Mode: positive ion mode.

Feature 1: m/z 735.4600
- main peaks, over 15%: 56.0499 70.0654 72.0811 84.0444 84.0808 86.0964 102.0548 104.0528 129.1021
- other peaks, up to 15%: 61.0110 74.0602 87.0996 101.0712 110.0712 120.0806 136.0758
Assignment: Formula: undetermined. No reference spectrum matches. Eluted at 4.4 min.

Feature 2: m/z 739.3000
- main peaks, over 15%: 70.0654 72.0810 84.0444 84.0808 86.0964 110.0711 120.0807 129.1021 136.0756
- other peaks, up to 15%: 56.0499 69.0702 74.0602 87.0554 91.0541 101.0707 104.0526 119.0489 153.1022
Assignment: Formula candidates: C37H47N4O10S+, score 0.10. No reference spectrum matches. Eluted at 4.4 min.

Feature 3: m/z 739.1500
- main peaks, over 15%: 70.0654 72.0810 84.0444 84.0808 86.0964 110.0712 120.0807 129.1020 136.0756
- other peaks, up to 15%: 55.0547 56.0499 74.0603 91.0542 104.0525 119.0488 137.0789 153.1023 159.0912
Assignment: Formula: undetermined. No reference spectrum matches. Eluted at 4.5 min.

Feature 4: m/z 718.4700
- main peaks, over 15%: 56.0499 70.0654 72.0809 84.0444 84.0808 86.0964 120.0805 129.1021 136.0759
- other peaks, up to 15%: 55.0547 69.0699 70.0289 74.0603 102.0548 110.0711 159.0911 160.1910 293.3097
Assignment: Formula: undetermined. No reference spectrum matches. Eluted at 4.6 min.

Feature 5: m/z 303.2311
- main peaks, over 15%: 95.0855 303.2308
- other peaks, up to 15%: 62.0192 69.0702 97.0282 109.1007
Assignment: C20H31O2+; most likely C20H30O2 as [M+H]+. No structure assigned. Eluted at 8.3 min.
Annotated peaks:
  m/z 303.2308 precursor
  m/z 109.1007 C8H13+
  m/z 97.0282 C5H5O2+
  m/z 95.0855 C7H11+
  m/z 69.0702 C5H9+

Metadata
Species: Mus musculus
MS platform: Q Exactive
Sex: female
Extract: methanol-water (1:1)
Material: bladder
Method: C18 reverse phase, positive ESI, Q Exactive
Data set: ABX 3D Mouse Plates 17-21
Tags: Antibiotics, mouse models
